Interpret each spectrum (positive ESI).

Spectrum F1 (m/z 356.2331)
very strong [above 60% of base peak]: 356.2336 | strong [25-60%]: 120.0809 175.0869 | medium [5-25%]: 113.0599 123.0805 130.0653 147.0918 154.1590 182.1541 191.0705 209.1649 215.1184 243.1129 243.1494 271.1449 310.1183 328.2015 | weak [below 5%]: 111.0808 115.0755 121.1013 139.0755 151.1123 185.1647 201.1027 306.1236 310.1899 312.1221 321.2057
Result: Mass differences fit C2H4 to 328.2015. Fragments with one fitting formula: 154.1590 C10H20N+, 151.1123 C10H15O+, 147.0918 C9H11N2+, 130.0653 C9H8N+, 123.0805 C8H11O+, 121.1013 C9H13+, 115.0755 C6H11O2+, 113.0599 C6H9O2+, 111.0808 C7H11O+. Tentative formulas, best first: C21H30N3O2+, score 0.48. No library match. tR 5.0 min.

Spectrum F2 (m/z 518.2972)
very strong [above 60% of base peak]: 289.1185 [C15H17N2O4+] | strong [25-60%]: 261.1237 [C14H17N2O3+] | medium [5-25%]: 120.0809 183.1494 [C10H19N2O+] 185.1650 [C10H21N2O+] 195.1130 [C10H15N2O2+] 213.1600 [C11H21N2O2+] 223.1080 [C11H15N2O3+] 233.1651 [C14H21N2O+] 243.1131 [C14H15N2O2+] 261.1600 [C15H21N2O2+] 271.1080 [C15H15N2O3+] 290.1220 356.1972 [C20H26N3O3+] 384.1923 [C21H26N3O4+] 402.2028 [C21H28N3O5+] | weak [below 5%]: 213.1236 241.1185 [C11H17N2O4+] 262.1273 296.1760 342.1816 [C19H24N3O3+] 357.1810 360.1923 370.1765 388.1872 [C20H26N3O5+] 403.2062 409.2603 455.2658
Result: Ion formula probably C26H40N5O6+. (p = 0.56). tR 5.1 min.

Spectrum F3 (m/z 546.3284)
very strong [above 60% of base peak]: 289.1186 [C15H17N2O4+] | strong [25-60%]: 233.1651 [C14H21N2O+] 261.1237 [C14H17N2O3+] 402.2029 [C21H28N3O5+] | medium [5-25%]: 120.0809 183.1494 [C10H19N2O+] 185.1650 [C10H21N2O+] 195.1130 [C10H15N2O2+] 213.1236 [C10H17N2O3+] 213.1600 [C11H21N2O2+] 223.1080 [C11H15N2O3+] 243.1131 [C14H15N2O2+] 261.1600 [C15H21N2O2+] 271.1079 [C15H15N2O3+] 290.1219 356.1972 [C20H26N3O3+] 384.1923 [C21H26N3O4+] | weak [below 5%]: 241.1184 [C11H17N2O4+] 296.1759 342.1817 [C19H24N3O3+] 354.2026 357.1812 360.1923 [C19H26N3O4+] 370.1764 388.1873 [C20H26N3O5+] 403.2061 409.2603 455.2659
Result: Ion formula probably C28H44N5O6+. (p = 0.82). tR 5.2 min.

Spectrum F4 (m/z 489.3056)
very strong [above 60% of base peak]: 233.1652 [C14H21N2O+] | strong [25-60%]: 120.0809 199.1807 [C11H23N2O+] 229.1550 [C11H21N2O3+] 261.1601 [C15H21N2O2+] 340.2027 [C20H26N3O2+] 358.2130 [C20H28N3O3+] | medium [5-25%]: 154.1592 [C10H20N+] 185.1654 [C10H21N2O+] 188.1436 [C13H18N+] 227.1181 [C14H15N2O+] 227.1757 [C12H23N2O2+] 234.1684 245.1290 [C14H17N2O2+] 249.1238 [C13H17N2O3+] 255.1129 [C15H15N2O2+] 257.1501 [C12H21N2O4+] 259.1442 [C15H19N2O2+] 263.1393 [C14H19N2O3+] 277.1183 [C14H17N2O4+] 277.1552 [C15H21N2O3+] 284.1971 [C14H26N3O3+] 301.1919 [C18H25N2O2+] 301.2276 [C19H29N2O+] 359.2165 372.2292 [C21H30N3O3+] 443.3029 [C25H39N4O3+] 471.2981 [C26H39N4O4+]
Result: Ion formula probably C26H41N4O5+. (p = 0.56). tR 5.3 min.

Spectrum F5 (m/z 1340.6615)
very strong [above 60% of base peak]: 261.1600 402.1698 | strong [25-60%]: 233.1651 [C14H21N2O+] 374.2443 401.1170 486.2064 514.2010 549.2381 662.3227 | medium [5-25%]: 120.0808 211.1443 222.1125 239.1392 262.1635 289.0855 316.1660 329.2226 340.2018 368.1973 373.1221 386.2080 403.1731 408.1591 436.1543 453.2867 499.2922 515.2535 634.3275
Result: Likely formula C32H47N5O8S ([2M+NH4]+, ion C64H98N11O16S2+). This ion alone may not settle the call. (p = 0.75). tR 5.3 min.

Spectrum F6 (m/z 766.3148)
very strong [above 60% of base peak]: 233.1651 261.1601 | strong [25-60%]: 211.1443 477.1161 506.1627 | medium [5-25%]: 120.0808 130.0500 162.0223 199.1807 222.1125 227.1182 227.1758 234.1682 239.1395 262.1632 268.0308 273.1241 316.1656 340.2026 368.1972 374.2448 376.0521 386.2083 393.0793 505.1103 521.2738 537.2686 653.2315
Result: Fragments with one fitting formula: 130.0500 C5H8NO3+. No confident formula. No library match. tR 5.5 min.

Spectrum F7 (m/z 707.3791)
very strong [above 60% of base peak]: 261.1601 [C15H21N2O2+] 402.1700 [C25H24NO4+] | strong [25-60%]: 211.1444 [C11H19N2O2+] 233.1652 [C14H21N2O+] 374.2444 [C21H32N3O3+] 401.1172 [C28H17O3+] 521.2743 [C29H37N4O5+] | medium [5-25%]: 120.0809 222.1129 [C12H16NO3+] 227.1758 [C12H23N2O2+] 239.1394 [C12H19N2O3+] 262.1635 273.1237 [C15H17N2O3+] 289.0857 [C19H13O3+] 316.1661 [C17H22N3O3+] 329.2227 [C20H29N2O2+] 340.2025 [C20H26N3O2+] 368.1974 [C21H26N3O3+] 373.1224 [C27H17O2+] 386.2084 [C21H28N3O4+] 408.1595 [C27H22NO3+] 436.1546 [C28H22NO4+] 453.2866 [C26H37N4O3+] 486.2064 [C33H28NO3+] 514.2014 515.2540 [C31H35N2O5+] 522.2773 [C33H36N3O3+] 549.2383 [C34H33N2O5+]
Result: Ion formula probably C42H51N4O6+. (p = 0.56). tR 5.2 min.

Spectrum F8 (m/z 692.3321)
very strong [above 60% of base peak]: 233.1652 [C14H21N2O+] 261.1601 [C15H21N2O2+] | strong [25-60%]: 211.1443 [C11H19N2O2+] 403.1327 [C20H23N2O5S+] 432.1804 [C18H30N3O7S+] | medium [5-25%]: 120.0809 160.0608 199.1806 [C11H23N2O+] 222.1127 [C12H16NO3+] 227.1181 227.1756 [C12H23N2O2+] 234.1685 239.1393 [C12H19N2O3+] 255.1132 262.1635 273.1238 301.0857 302.0695 316.1659 319.0963 340.2024 368.1976 374.2442 [C21H32N3O3+] 431.1276 [C21H23N2O6S+] 438.1702 [C20H28N3O6S+] 466.1645 [C21H28N3O7S+] 521.2731 579.2496
Result: Likely formula C33H49N5O9S ([M+H]+, ion C33H50N5O9S+). (p = 0.86). tR 5.2 min.

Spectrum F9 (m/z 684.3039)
very strong [above 60% of base peak]: 684.3045 [C32H47N5NaO8S+ precursor] | medium [5-25%]: 521.2737 555.2615 [C27H40N4NaO5S+] | weak [below 5%]: 451.2318 477.2846 493.2790 522.2769 523.2897 537.2504 553.2458 556.2645 596.2883 597.2913 640.3145 [C31H47N5NaO6S+] 641.3184 642.2938 [C30H45N5NaO7S+] 656.3091 [C31H47N5NaO7S+] 657.3123 666.2935 [C32H45N5NaO7S+] 667.2961
Result: Ion formula probably C32H47N5NaO8S+. (p = 0.55). tR 5.3 min.

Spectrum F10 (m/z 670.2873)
very strong [above 60% of base peak]: 670.2890 [C31H45N5NaO8S+ precursor] | strong [25-60%]: 642.2941 [C30H45N5NaO7S+] | medium [5-25%]: 521.2742 555.2621 643.2970 | weak [below 5%]: 101.0598 [C5H9O2+] 115.0756 120.0812 123.0806 169.0854 233.1653 261.1601 493.2810 503.2660 522.2778 523.2899 528.2722 537.2515 553.2439 556.2654 581.2771 596.2901 597.2736 601.9360 624.2831 652.2789 [C31H43N5NaO7S+]
Result: Likely formula C31H45N5O8S ([M+Na]+, ion C31H45N5NaO8S+). This ion alone may not settle the call. (p = 0.89). tR 5.2 min.

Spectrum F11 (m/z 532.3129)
very strong [above 60% of base peak]: 356.1972 [C20H26N3O3+] 384.1922 [C21H26N3O4+] | medium [5-25%]: 181.1336 [C10H17N2O+] 199.1806 [C11H23N2O+] 237.1235 [C12H17N2O3+] 243.1130 [C14H15N2O2+] 271.1079 [C15H15N2O3+] 289.1185 [C15H17N2O4+] 355.1655 [C20H23N2O4+] 357.2005 385.1954 469.2814 [C26H37N4O4+] 497.2762 [C27H37N4O5+] | weak [below 5%]: 120.0808 227.1756 233.1651 261.1236 261.1600 327.1708 328.2021 339.1706 [C20H23N2O3+] 374.2078 402.2027 [C21H28N3O5+]
Result: Likely formula C27H38N4O6 ([M+NH4]+, ion C27H42N5O6+). (p = 0.86). tR 5.4 min.

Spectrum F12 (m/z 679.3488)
very strong [above 60% of base peak]: 261.1601 [C15H21N2O2+] | strong [25-60%]: 211.1444 [C11H19N2O2+] 233.1652 [C14H21N2O+] 373.1222 401.1172 [C20H21N2O5S+] 402.1699 [C17H28N3O6S+] | medium [5-25%]: 120.0808 199.1807 [C11H23N2O+] 222.1129 [C12H16NO3+] 227.1758 [C12H23N2O2+] 239.1393 [C12H19N2O3+] 255.1132 262.1636 273.1237 289.0856 316.1661 329.2228 [C20H29N2O2+] 340.2025 368.1975 374.2444 [C21H32N3O3+] 386.2079 408.1593 [C19H26N3O5S+] 436.1544 [C20H26N3O6S+] 453.2865 486.2065 [C25H32N3O5S+] 514.2013 515.2540 549.2383 [C26H37N4O7S+]
Result: Ion formula probably C32H51N6O8S+. (p = 0.64). tR 5.4 min.

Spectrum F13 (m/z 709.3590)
very strong [above 60% of base peak]: 261.1601 [C15H21N2O2+] | strong [25-60%]: 211.1444 [C11H19N2O2+] 233.1652 [C14H21N2O+] 432.1806 [C18H30N3O7S+] | medium [5-25%]: 120.0808 222.1129 [C12H16NO3+] 227.1182 227.1756 [C12H23N2O2+] 239.1393 [C12H19N2O3+] 262.1636 273.1238 302.0700 316.1660 319.0963 329.2227 [C20H29N2O2+] 340.2025 368.1972 374.2444 [C21H32N3O3+] 386.2079 403.1328 [C20H23N2O5S+] 431.1278 [C21H23N2O6S+] 433.1834 438.1708 453.2863 466.1649 [C21H28N3O7S+] 516.2173 [C26H34N3O6S+] 544.2133 579.2490 [C27H39N4O8S+]
Result: Ion formula probably C33H53N6O9S+. (p = 0.56). tR 5.2 min.

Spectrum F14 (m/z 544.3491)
very strong [above 60% of base peak]: 273.1235 [C15H17N2O3+] | strong [25-60%]: 245.1286 [C14H17N2O2+] 261.1599 [C15H21N2O2+] 386.2077 [C21H28N3O4+] | medium [5-25%]: 120.0808 199.1806 [C11H23N2O+] 211.1442 [C11H19N2O2+] 227.1181 [C14H15N2O+] 227.1755 [C12H23N2O2+] 233.1650 [C14H21N2O+] 239.1391 [C12H19N2O3+] 255.1129 [C15H15N2O2+] 274.1269 340.2022 [C20H26N3O2+] 341.1862 [C20H25N2O3+] 352.2233 [C18H30N3O4+] 368.1972 [C21H26N3O3+] 374.2440 [C21H32N3O3+] | weak [below 5%]: 222.1126 246.1321 262.1633 329.2226 358.2129 369.2005 387.2111 453.2862 [C26H37N4O3+] 471.2971 499.2918
Result: Ion formula probably C29H46N5O5+. (p = 0.72). tR 5.4 min.

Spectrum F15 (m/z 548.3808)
very strong [above 60% of base peak]: 233.1652 [C14H21N2O+] 261.1601 [C15H21N2O2+] | strong [25-60%]: 120.0809 243.1706 [C12H23N2O3+] 277.1186 [C14H17N2O4+] | medium [5-25%]: 199.1807 [C11H23N2O+] 227.1757 [C12H23N2O2+] 234.1686 243.1345 [C11H19N2O4+] 262.1636 277.1546 [C15H21N2O3+] 285.1235 [C16H17N2O3+] 305.0957 305.1135 [C15H17N2O5+] 316.1662 [C17H22N3O3+] 354.1819 356.2180 [C17H30N3O5+] 372.1932 372.2284 [C21H30N3O3+] 374.2446 [C21H32N3O3+] 390.2028 [C20H28N3O5+] 390.2392 [C21H32N3O4+] 400.1878 418.1990 436.2085 485.3127 [C27H41N4O4+] 503.3233 [C27H43N4O5+] 530.2431
Result: Ion formula probably C29H50N5O5+. (p = 0.56). tR 5.3 min.

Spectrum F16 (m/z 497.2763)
very strong [above 60% of base peak]: 271.1080 [C15H15N2O3+] | strong [25-60%]: 243.1132 [C14H15N2O2+] | medium [5-25%]: 101.0597 [C5H9O2+] 120.0809 123.0805 [C8H11O+] 124.0393 [C6H6NO2+] 181.1338 [C10H17N2O+] 233.1649 [C14H21N2O+] 237.1235 [C12H17N2O3+] 272.1115 339.1709 [C20H23N2O3+] 356.1973 [C20H26N3O3+] 384.1925 [C21H26N3O4+] | weak [below 5%]: 113.0598 [C6H9O2+] 115.0754 [C6H11O2+] 198.0913 226.0860 244.1166 245.1285 [C14H17N2O2+] 261.1604 273.1233 [C15H17N2O3+] 338.1867 469.2815 497.2725 [C27H37N4O5+ precursor]
Result: Ion formula probably C27H37N4O5+. (p = 0.72). tR 5.3 min.

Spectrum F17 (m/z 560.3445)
very strong [above 60% of base peak]: 289.1185 [C15H17N2O4+] | strong [25-60%]: 233.1651 [C14H21N2O+] 261.1237 [C14H17N2O3+] 402.2028 [C21H28N3O5+] | medium [5-25%]: 120.0809 197.1650 [C11H21N2O+] 199.1807 [C11H23N2O+] 209.1287 [C11H17N2O2+] 227.1393 [C11H19N2O3+] 227.1757 [C12H23N2O2+] 237.1236 [C12H17N2O3+] 243.1132 [C14H15N2O2+] 255.1342 [C12H19N2O4+] 261.1600 [C15H21N2O2+] 271.1079 [C15H15N2O3+] 290.1220 356.1973 [C20H26N3O3+] 374.2077 [C20H28N3O4+] 384.1922 [C21H26N3O4+] | weak [below 5%]: 234.1686 262.1272 310.1916 357.1811 368.2186 385.1954 403.2061 423.2760 469.2816
Result: Ion formula probably C29H46N5O6+. (p = 0.72). tR 5.5 min.

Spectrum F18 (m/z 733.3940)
very strong [above 60% of base peak]: 233.1652 [C14H21N2O+] 261.1602 [C15H21N2O2+] | strong [25-60%]: 235.1114 273.1237 343.1328 386.2079 | medium [5-25%]: 120.0810 199.1808 [C11H23N2O+] 211.1447 [C11H19N2O2+] 227.1182 227.1760 [C12H23N2O2+] 239.1392 [C12H19N2O3+] 245.1292 [C14H17N2O2+] 255.1129 287.1429 315.1381 316.1657 331.1113 340.2026 360.1595 368.1975 374.2439 [C21H32N3O3+] 409.1584 426.1852 444.1961 [C23H30N3O4S+] 472.1910 [C24H30N3O5S+] 473.2448 557.2805
Result: Likely formula C36H56N6O8S ([M+H]+, ion C36H57N6O8S+). (p = 0.84). tR 5.0 min.

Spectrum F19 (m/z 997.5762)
very strong [above 60% of base peak]: 273.1237 [C15H17N2O3+] | strong [25-60%]: 245.1288 [C14H17N2O2+] 261.1601 [C15H21N2O2+] 368.1974 [C21H26N3O3+] 386.2079 | medium [5-25%]: 120.0809 199.1806 [C11H23N2O+] 211.1444 [C11H19N2O2+] 227.1183 [C14H15N2O+] 227.1757 [C12H23N2O2+] 233.1651 [C14H21N2O+] 239.1393 [C12H19N2O3+] 255.1131 [C15H15N2O2+] 274.1270 329.2227 [C20H29N2O2+] 340.2024 [C20H26N3O2+] 341.1864 [C20H25N2O3+] 352.2236 374.2443 [C21H32N3O3+] 453.2868 | weak [below 5%]: 246.1322 262.1632 358.2130 369.2007 387.2115 471.2968 499.2915 521.2736
Result: Ion formula probably C54H77N8O10+. (p = 0.82). tR 5.4 min.

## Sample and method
Source: Streptomyces sp.
MS platform: Q Exactive
Sample metadata: time: 14 days; medium: ISP-2 agar; extract: methanol; material: culture extract; method: C18 reversed phase, positive mode DDA, Q Exactive
Data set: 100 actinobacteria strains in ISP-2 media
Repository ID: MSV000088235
